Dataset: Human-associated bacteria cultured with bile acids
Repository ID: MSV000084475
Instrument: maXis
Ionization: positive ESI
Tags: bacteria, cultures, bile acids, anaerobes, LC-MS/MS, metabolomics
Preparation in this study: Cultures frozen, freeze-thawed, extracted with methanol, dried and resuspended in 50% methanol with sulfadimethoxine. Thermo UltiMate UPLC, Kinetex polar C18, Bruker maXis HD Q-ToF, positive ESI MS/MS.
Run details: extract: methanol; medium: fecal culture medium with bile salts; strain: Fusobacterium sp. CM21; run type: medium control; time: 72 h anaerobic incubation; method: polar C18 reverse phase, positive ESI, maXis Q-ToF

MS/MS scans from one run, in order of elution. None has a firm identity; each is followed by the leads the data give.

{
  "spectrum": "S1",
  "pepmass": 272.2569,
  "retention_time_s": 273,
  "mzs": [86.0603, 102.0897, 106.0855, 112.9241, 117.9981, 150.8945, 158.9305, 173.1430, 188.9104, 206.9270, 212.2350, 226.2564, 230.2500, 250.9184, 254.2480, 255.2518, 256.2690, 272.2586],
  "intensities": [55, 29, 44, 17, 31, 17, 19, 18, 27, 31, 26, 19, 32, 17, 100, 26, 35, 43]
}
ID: Ion formula C16H34NO2+; adduct and structure open. A better scan would help confirm this. Much of the strong signal is not assigned to this ion.

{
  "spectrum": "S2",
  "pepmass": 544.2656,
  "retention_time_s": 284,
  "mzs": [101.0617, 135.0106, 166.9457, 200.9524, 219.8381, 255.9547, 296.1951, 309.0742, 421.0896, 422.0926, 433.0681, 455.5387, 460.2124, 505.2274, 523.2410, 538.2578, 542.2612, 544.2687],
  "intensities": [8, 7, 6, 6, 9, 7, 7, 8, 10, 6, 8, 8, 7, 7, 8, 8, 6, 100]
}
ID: Ion formula probably C31H39NNaO6+. A better scan would help confirm this.

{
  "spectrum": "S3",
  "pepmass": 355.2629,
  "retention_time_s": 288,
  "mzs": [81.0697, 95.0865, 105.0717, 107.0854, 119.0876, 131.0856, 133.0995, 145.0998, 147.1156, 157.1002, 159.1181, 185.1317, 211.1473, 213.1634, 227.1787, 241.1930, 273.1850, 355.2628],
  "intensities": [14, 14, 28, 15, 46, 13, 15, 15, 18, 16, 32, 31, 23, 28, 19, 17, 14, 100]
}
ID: Ion formula C24H35O2+; adduct and structure open.

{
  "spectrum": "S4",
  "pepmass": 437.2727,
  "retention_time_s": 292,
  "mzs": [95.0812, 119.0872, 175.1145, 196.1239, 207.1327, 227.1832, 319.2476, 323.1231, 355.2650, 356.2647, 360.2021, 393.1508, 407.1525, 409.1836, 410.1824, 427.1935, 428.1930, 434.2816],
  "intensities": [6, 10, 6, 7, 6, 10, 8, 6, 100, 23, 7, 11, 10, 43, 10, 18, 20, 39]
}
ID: Ion formula probably C25H41O4S+. Much of the strong signal is not assigned to this ion.

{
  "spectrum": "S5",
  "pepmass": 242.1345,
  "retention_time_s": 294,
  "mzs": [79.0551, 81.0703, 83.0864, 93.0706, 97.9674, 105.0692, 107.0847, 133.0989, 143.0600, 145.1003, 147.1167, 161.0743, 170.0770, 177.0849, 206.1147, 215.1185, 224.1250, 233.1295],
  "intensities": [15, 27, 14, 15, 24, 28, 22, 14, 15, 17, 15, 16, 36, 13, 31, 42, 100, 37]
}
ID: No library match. No formula scored well. Small ions: 93.0706 C7H9+, 83.0864 C6H11+, 81.0703 C6H9+, 79.0551 C6H7+.

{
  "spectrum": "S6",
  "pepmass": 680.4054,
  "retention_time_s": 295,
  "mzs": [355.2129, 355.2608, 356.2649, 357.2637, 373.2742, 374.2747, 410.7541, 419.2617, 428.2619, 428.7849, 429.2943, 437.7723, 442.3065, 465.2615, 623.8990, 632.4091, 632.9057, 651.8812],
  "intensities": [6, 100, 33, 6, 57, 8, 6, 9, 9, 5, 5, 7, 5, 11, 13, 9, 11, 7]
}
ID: Ion formula probably C36H58NO11+. A better scan would help confirm this.

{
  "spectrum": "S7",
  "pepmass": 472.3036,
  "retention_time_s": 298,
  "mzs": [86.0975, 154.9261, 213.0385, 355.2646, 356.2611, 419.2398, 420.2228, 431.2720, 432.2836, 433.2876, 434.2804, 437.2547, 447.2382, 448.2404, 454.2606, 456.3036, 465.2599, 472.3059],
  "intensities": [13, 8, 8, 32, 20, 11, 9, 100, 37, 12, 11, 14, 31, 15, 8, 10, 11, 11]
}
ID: Ion formula probably C26H43NNaO5+. A better scan would help confirm this. Much of the strong signal is not assigned to this ion.

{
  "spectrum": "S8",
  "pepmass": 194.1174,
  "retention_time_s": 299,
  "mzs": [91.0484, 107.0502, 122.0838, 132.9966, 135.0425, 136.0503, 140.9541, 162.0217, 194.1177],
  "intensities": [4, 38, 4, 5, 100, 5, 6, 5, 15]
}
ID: Ion formula C11H16NO2+; adduct and structure open. A better scan would help confirm this. Much of the strong signal is not assigned to this ion.

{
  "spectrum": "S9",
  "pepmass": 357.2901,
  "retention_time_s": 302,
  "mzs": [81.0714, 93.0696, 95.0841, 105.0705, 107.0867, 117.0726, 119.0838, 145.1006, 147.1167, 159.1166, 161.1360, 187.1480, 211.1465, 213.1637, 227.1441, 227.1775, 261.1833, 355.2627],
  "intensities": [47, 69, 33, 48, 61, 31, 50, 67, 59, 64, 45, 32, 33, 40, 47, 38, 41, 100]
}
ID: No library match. No formula scored well. Small ions: 159.1166 C12H15+, 147.1167 C11H15+, 145.1006 C11H13+, 105.0705 C8H9+, 93.0696 C7H9+.

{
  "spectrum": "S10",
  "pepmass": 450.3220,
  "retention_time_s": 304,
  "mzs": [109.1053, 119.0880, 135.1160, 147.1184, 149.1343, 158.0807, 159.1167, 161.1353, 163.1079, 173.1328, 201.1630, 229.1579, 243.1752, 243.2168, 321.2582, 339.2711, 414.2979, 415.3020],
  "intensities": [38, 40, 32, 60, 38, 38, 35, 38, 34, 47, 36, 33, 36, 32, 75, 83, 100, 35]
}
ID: [M+H]+ of C26H43NO5: glycodeoxycholic acid, CC(CCC(=O)NCC(=O)O)C1CCC2C3CCC4CC(O)CCC4(C)C3CC(O)C12C, or an isomer much like it.

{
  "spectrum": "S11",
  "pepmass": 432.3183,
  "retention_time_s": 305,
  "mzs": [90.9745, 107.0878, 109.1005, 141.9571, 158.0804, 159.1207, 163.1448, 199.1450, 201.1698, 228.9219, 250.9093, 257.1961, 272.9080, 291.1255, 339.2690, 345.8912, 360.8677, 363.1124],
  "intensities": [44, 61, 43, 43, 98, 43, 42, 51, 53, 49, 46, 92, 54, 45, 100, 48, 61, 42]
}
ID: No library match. No formula scored well. Small ions: 109.1005 C8H13+.

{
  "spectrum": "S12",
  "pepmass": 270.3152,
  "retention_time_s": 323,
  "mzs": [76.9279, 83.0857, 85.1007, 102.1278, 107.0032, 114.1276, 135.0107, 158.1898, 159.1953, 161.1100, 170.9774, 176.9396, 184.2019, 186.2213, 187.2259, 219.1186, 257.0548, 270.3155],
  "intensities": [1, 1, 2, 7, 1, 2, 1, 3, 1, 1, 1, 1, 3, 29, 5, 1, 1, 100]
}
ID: Ion formula C18H40N+; adduct and structure open. A better scan would help confirm this.
Peaks: 85.1007 C6H13+ | 102.1278 C6H16N+ | 114.1276 C7H16N+ | 158.1898 C10H24N+ | 186.2213 C12H28N+ loss of C6H12 | 270.3155 C18H40N+ precursor

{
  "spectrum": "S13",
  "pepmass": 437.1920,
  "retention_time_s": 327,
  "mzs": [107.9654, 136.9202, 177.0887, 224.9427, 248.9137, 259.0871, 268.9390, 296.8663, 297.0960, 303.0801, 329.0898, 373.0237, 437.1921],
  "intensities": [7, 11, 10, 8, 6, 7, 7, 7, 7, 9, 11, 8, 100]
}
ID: Ion formula probably C24H30NaO6+. A better scan would help confirm this.

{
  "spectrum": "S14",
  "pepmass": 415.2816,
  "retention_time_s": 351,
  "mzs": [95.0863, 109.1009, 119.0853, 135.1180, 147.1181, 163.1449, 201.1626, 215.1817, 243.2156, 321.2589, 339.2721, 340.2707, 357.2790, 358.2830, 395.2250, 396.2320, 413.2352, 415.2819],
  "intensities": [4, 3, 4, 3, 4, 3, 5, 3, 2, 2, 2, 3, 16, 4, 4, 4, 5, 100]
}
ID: [M+Na]+ of C24H40O4; a weak lead is ChenoDeoxyCholic acid, CC(CCC(=O)O)C1CCC2C3C(O)CC4CC(O)CCC4(C)C3CCC12C or something close to it.

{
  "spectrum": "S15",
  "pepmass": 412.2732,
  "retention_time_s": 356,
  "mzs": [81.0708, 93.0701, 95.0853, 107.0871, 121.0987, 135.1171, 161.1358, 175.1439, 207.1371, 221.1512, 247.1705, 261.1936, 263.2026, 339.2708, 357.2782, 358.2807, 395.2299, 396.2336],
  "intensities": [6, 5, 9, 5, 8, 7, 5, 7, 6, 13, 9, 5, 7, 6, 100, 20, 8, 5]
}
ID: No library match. No formula scored well. Small ions: 135.1171 C10H15+, 95.0853 C7H11+, 93.0701 C7H9+, 81.0708 C6H9+.

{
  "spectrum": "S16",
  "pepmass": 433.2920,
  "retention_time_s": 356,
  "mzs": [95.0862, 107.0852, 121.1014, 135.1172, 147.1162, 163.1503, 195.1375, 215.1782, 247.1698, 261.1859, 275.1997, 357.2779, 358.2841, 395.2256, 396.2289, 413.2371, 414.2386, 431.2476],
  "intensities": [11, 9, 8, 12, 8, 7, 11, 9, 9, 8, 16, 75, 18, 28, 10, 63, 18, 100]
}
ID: Ion formula C24H42NaO5+; adduct and structure open. Another ion of the same compound would help confirm this. Much of the strong signal is not assigned to this ion.

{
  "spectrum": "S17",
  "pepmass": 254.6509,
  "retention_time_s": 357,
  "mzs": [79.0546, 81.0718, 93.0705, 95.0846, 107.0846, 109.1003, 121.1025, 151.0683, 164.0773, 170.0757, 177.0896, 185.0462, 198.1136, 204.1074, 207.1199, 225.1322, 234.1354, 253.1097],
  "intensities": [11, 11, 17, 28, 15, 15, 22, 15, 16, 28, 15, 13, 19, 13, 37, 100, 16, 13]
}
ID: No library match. No formula scored well.

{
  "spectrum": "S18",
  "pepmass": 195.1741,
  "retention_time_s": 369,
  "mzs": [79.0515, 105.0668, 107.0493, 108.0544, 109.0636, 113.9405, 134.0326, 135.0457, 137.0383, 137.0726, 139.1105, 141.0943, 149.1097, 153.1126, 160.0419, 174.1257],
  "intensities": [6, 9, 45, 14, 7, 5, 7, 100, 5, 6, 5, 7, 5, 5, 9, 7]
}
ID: Ion formula C13H23O+; adduct and structure open. A better scan would help confirm this. Much of the strong signal is not assigned to this ion.

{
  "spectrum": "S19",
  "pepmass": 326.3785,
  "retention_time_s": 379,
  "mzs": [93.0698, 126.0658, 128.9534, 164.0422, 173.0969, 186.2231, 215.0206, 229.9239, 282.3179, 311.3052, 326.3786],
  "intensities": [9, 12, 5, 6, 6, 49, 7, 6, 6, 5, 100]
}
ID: Ion formula probably C22H48N+.

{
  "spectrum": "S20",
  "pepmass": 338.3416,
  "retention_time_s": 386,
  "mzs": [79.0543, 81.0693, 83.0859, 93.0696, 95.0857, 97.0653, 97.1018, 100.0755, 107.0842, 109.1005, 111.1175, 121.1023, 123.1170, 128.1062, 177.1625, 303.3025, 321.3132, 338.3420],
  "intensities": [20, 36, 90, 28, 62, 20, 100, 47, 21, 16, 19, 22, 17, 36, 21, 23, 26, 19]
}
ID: C22H44NO+; most likely C22H43NO as [M+H]+. No structure assigned.
Peaks: 79.0543 C6H7+ | 81.0693 C6H9+ | 83.0859 C6H11+ | 93.0696 C7H9+ | 95.0857 C7H11+ | 97.0653 C6H9O+ | 97.1018 C7H13+ | 100.0755 C5H10NO+ | 109.1005 C8H13+ | 111.1175 C8H15+ | 123.1170 C9H15+ | 128.1062 C7H14NO+ | 321.3132 C22H41O+ loss of NH3 | 338.3420 C22H44NO+ precursor

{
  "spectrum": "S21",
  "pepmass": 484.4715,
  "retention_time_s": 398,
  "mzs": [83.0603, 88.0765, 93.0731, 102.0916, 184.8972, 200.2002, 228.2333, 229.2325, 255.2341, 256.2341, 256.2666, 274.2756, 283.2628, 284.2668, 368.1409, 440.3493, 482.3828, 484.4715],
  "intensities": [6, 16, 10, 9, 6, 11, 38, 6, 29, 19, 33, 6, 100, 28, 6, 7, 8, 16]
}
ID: Ion formula probably C30H62NO3+.
Peaks: 88.0765 C4H10NO+ | 102.0916 C5H12NO+ | 200.2002 C12H26NO+ | 228.2333 C14H30NO+ | 274.2756 C16H36NO2+ | 283.2628 C18H35O2+ | 484.4715 C30H62NO3+ precursor

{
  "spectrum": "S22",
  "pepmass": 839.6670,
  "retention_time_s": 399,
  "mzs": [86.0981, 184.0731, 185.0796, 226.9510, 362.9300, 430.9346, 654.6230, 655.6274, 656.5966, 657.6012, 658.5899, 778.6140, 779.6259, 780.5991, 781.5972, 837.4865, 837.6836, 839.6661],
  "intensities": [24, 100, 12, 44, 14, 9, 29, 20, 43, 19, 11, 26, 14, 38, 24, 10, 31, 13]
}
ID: Ion formula probably C46H93N2NaO7P+.
Peaks: 779.6259 C45H89NaO6P+ loss of CH4N2O | 839.6661 C46H93N2NaO7P+ precursor

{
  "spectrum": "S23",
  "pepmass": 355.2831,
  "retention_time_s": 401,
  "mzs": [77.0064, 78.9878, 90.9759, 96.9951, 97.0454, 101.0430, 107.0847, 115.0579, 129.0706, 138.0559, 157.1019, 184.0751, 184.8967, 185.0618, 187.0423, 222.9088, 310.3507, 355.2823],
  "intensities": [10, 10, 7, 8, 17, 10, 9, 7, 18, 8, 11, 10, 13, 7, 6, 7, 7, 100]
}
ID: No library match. No formula scored well. Small ions: 129.0706 C10H9+, 107.0847 C8H11+.

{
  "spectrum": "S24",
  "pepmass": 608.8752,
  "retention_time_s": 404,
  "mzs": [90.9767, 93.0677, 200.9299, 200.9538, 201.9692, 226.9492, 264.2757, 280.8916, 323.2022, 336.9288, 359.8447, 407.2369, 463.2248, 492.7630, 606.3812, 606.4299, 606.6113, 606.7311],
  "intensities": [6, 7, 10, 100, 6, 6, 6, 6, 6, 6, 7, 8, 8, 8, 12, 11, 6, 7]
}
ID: Likely inorganic or metal-containing ion. A better scan would help confirm this.

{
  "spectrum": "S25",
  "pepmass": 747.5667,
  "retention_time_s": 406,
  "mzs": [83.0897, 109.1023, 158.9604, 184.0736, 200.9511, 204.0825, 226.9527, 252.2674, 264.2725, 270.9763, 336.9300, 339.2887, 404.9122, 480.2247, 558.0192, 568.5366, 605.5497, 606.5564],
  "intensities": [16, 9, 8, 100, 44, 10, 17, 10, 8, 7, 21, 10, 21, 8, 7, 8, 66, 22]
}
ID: C40H80N2O8P+; most likely C40H76NO8P as [M+NH4]+. No structure assigned.
Peaks: 184.0736 C5H15NO4P+ | 252.2674 C17H34N+ | 339.2887 C21H39O3+ | 606.5564 C35H77NO4P+
